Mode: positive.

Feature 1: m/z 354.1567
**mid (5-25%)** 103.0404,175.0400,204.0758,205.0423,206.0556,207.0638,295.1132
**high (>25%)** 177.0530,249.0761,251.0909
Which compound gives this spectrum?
No annotation. Retention 0.5 min.

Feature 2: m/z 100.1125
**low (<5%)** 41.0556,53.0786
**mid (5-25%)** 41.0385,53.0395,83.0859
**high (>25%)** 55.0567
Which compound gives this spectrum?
Tentative composition C6H14N+. The call may need more than this one scan. Some main peaks are unassigned, so the spectrum may be mixed. Retention 0.5 min.

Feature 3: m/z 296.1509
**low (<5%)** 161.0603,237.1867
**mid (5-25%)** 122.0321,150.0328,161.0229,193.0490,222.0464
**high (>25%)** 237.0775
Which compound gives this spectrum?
Tentatively COc1cc(C=CC(=O)OCC[N+](C)(C)C)cc(O)c1O (C15H22NO5, [M]+). Likely class: Cinnamic acids and derivatives. (p = 0.63). Retention 0.6 min.
Peaks: 161.0229 C9H5O3+ (loss of C6H17NO2); 161.0603 C10H9O2+ (loss of C5H13NO3); 193.0490 C10H9O4+ (loss of C5H13NO); 237.0775 C12H13O5+ (loss of C3H9N)
Possible structures for C15H22NO5 [M]+ (probability): COc1cc(C=CC(=O)OCC[N+](C)(C)C)cc(O)c1O (0.63); not listed (0.37)

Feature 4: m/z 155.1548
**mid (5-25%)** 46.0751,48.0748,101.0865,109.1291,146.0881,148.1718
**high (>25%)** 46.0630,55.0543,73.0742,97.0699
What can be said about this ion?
Tentative composition C9H19N2+. The call may need more than this one scan. Some main peaks are unassigned, so the spectrum may be mixed. Retention 0.6 min.

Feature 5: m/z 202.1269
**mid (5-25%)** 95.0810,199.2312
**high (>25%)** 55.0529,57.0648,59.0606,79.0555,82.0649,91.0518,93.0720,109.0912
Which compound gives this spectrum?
Fragments with one fitting formula: 82.0649 C5H8N+, 59.0606 C2H7N2+. Retention 0.6 min.

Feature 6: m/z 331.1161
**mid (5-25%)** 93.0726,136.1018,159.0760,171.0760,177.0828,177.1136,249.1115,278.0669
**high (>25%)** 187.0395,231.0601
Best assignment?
Fragments with one fitting formula: 171.0760 C7H11N2O3+, 159.0760 C6H11N2O3+. Retention 0.6 min.

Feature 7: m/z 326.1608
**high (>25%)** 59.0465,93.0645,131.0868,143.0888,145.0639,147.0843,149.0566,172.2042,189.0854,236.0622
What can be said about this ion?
Tentative composition C16H24NO6+. Some main peaks are unassigned, so the spectrum may be mixed. Retention 0.6 min.

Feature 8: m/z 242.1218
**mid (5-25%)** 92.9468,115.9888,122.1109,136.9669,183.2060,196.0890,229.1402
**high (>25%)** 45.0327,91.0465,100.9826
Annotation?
Tentative composition C12H20NO2S+. This scan alone may not settle the call. Retention 0.8 min.

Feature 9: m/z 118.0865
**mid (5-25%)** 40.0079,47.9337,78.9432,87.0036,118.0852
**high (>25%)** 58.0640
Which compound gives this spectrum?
Ion formula C5H12NO2+; adduct and structure open. This scan alone may not settle the call. Retention 0.8 min.

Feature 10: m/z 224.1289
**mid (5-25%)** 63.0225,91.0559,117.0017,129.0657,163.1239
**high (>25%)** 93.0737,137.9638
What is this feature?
Tentative composition C12H18NO3+. Some main peaks are unassigned, so the spectrum may be mixed. Retention 0.8 min.

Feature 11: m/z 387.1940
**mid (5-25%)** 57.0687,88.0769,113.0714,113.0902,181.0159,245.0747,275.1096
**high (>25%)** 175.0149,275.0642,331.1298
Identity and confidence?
Neutral losses: C4H8 to 331.1298. Fragments with one fitting formula: 113.0714 C5H9N2O+. Retention 0.9 min.

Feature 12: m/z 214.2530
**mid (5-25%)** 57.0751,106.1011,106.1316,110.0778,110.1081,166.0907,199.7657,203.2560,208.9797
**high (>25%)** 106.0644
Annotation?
Tentative composition C14H32N+. Retention 0.9 min.

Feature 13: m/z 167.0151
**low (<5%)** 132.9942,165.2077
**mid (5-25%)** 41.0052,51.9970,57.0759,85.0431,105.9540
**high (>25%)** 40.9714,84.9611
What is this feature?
Reads as inorganic or metal-containing ion. This scan alone may not settle the call. (p = 0.77). Retention 1.0 min.

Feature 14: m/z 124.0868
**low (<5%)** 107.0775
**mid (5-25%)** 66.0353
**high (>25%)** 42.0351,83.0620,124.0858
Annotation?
Ion formula C6H10N3+; adduct and structure open. This scan alone may not settle the call. Retention 1.0 min.

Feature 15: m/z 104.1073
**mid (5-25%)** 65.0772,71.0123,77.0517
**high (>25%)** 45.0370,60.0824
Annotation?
Ion formula C5H14NO+; adduct and structure open. Some main peaks are unassigned, so the spectrum may be mixed. Retention 1.1 min.

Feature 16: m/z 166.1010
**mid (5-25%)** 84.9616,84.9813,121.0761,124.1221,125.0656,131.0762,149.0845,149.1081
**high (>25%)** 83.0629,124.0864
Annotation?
Not annotated. Retention 1.1 min.

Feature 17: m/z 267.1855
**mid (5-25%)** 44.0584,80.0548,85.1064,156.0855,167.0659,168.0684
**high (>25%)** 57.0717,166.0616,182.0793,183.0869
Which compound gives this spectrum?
Tentative composition C18H23N2+. Some main peaks are unassigned, so the spectrum may be mixed. Retention 1.1 min.

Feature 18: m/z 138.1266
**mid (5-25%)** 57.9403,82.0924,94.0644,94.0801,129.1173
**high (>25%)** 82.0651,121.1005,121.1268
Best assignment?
Neutral losses: NH3 to 121.1005. Fragments with one fitting formula: 121.1005 C9H13+, 82.0651 C5H8N+. Retention 1.4 min.

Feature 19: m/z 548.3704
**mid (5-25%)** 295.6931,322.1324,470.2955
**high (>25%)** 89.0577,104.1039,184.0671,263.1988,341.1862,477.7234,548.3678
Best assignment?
Tentative composition C28H55NO7P+. Some main peaks are unassigned, so the spectrum may be mixed. Retention 1.9 min.

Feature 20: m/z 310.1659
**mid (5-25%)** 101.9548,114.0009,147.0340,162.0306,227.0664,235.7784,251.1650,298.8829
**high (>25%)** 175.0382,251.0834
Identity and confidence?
Tentative composition C16H24NO5+. This scan alone may not settle the call. Some main peaks are unassigned, so the spectrum may be mixed. Retention 2.0 min.

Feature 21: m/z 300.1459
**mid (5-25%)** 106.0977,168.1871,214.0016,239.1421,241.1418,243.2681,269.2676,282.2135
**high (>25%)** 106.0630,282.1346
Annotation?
Neutral losses: H2O to 282.1346. Fragments with one fitting formula: 106.0977 C3H12N3O+. Formula candidates: C14H22NO6+, score 0.41. Retention 2.0 min.

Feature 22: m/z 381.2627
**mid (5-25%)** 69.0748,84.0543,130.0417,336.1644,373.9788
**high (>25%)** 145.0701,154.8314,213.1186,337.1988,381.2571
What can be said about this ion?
Tentative composition C20H38NaO5+. Another ion of the same compound would help confirm this. Some main peaks are unassigned, so the spectrum may be mixed. Retention 2.4 min.

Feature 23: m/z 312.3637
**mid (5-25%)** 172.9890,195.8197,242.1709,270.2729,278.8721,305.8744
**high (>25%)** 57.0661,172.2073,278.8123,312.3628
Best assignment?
Tentative composition C21H46N+. Some main peaks are unassigned, so the spectrum may be mixed. Retention 2.5 min.

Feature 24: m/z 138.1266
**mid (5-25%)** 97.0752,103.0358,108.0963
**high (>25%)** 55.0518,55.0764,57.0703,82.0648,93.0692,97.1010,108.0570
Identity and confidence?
Neutral losses: C2H7N to 93.0692, C4H8 to 82.0648. Fragments with one fitting formula: 97.1010 C7H13+, 93.0692 C7H9+, 82.0648 C5H8N+, 57.0703 C4H9+. Retention 2.5 min.

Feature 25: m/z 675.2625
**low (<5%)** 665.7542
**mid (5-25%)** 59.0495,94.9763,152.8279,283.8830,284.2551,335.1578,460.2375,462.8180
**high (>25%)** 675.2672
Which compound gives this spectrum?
Fragments with one fitting formula: 59.0495 C3H7O+. Retention 2.6 min.

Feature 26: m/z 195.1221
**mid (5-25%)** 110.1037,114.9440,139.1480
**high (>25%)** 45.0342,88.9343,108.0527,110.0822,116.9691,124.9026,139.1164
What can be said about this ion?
Fragments with one fitting formula: 45.0342 C2H5O+. Retention 2.8 min.

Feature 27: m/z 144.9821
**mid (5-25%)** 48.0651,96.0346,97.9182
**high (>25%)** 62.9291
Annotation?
Tentative composition C2H7ClO3P+. Some main peaks are unassigned, so the spectrum may be mixed. Retention 2.8 min.

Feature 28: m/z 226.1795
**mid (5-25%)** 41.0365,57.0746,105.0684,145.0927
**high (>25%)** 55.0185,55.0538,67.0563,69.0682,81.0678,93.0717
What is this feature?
Tentative composition C13H24NO2+. Some main peaks are unassigned, so the spectrum may be mixed. Retention 2.9 min.

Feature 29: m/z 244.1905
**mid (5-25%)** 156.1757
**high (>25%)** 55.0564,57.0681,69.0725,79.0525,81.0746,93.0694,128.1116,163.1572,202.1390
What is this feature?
Tentative composition C13H26NO3+. Some main peaks are unassigned, so the spectrum may be mixed. Retention 3.0 min.

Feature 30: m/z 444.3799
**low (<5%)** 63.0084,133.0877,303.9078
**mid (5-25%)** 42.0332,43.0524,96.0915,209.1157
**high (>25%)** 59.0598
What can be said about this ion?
Fragments with one fitting formula: 59.0598 C2H7N2+, 42.0332 C2H4N+. Formula candidates: C24H50N3O4+, score 0.23. Retention 3.1 min.

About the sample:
Organism or sample type: Arabidopsis thaliana
Study design: Arabidopsis lines carrying introduced genes (lines 111 and 133) are compared with wild-type control plants by untargeted metabolomics and lipidomics.
Run details: method: Q-TOF positive MS/MS; genotype: transgenic line 111 (introduced gene)
Data set: Metabolomics Workbench ST000320 - GNPS - Single treatment gene impact on Arabidopsis metabolites
